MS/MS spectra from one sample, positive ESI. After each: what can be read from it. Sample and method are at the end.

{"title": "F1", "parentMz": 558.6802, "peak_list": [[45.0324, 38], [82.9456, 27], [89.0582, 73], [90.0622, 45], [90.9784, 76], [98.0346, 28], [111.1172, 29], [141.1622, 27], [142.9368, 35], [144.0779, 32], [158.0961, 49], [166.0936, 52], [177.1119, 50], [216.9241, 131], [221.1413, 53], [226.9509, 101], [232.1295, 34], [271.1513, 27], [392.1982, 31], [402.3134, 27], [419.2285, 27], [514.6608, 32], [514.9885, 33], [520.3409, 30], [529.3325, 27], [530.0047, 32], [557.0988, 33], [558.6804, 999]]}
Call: Fragments with one fitting formula: 158.0961 C11H12N+, 111.1172 C8H15+, 98.0346 C3H4N3O+. RT = 1263 s

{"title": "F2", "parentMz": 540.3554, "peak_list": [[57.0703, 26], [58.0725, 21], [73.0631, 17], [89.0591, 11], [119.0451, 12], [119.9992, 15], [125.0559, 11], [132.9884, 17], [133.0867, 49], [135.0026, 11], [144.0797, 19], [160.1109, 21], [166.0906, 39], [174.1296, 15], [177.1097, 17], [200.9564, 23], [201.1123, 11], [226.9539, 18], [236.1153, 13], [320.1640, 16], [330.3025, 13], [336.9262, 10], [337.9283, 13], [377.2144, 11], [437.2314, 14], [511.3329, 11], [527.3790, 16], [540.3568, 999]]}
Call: Fragments with one fitting formula: 89.0591 C4H9O2+, 57.0703 C4H9+. RT = 1263 s

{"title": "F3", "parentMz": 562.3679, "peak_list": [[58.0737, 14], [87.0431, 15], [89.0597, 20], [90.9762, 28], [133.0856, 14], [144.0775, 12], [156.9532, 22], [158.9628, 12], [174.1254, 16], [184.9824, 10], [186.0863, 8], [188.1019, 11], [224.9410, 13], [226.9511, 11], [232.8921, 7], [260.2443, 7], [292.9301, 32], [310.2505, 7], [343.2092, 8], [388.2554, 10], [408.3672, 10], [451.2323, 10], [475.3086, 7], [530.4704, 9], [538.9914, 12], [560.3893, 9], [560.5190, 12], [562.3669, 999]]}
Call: Fragments with one fitting formula: 133.0856 C6H13O3+, 89.0597 C4H9O2+. RT = 1264 s

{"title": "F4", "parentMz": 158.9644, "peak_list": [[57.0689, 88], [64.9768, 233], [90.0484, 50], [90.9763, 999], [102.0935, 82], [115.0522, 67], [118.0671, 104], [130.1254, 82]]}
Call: Reads as inorganic or metal-containing ion. RT = 1263 s

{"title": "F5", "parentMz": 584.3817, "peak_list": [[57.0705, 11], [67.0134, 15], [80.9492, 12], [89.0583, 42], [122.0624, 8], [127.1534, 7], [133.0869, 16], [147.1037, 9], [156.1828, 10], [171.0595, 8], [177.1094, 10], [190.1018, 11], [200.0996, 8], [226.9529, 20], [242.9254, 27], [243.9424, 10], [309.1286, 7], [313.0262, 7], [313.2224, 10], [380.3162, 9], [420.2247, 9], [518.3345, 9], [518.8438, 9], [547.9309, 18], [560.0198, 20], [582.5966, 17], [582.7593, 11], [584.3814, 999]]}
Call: Fragments with one fitting formula: 57.0705 C4H9+. RT = 1264 s

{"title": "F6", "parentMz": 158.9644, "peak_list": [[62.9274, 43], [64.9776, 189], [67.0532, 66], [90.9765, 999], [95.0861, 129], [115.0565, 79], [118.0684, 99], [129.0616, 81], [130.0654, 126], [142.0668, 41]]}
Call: Reads as inorganic or metal-containing ion. RT = 1264 s

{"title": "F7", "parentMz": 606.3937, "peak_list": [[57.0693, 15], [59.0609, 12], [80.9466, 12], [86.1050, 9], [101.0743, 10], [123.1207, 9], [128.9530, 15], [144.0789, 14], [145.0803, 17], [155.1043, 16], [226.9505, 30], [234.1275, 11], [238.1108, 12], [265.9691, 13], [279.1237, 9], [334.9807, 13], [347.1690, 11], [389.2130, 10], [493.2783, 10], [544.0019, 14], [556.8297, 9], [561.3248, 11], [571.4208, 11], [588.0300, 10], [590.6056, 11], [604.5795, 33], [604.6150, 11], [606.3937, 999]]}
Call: Fragments with one fitting formula: 59.0609 C2H7N2+, 57.0693 C4H9+. RT = 1264 s

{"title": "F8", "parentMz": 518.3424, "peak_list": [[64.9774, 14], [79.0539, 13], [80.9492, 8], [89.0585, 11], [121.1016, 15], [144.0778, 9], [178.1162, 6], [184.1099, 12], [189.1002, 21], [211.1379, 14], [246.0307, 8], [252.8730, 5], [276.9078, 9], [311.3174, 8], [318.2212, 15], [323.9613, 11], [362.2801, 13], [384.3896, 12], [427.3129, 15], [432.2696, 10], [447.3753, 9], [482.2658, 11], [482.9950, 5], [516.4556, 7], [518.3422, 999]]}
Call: Fragments with one fitting formula: 121.1016 C9H13+, 79.0539 C6H7+. RT = 1264 s

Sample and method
Organism or sample type: Pseudomonas aeruginosa
Instrument: timsTOF Pro
Preparation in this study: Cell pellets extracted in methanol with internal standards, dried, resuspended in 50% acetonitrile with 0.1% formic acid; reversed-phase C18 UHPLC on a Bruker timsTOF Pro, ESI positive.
Sample metadata: time: grown to OD600 about 2; method: reversed-phase C18 LC-MS, ESI positive, timsTOF Pro; medium: LB medium; strain: isolate MHH17546; extract: methanol; material: bacterial cell pellet
Project: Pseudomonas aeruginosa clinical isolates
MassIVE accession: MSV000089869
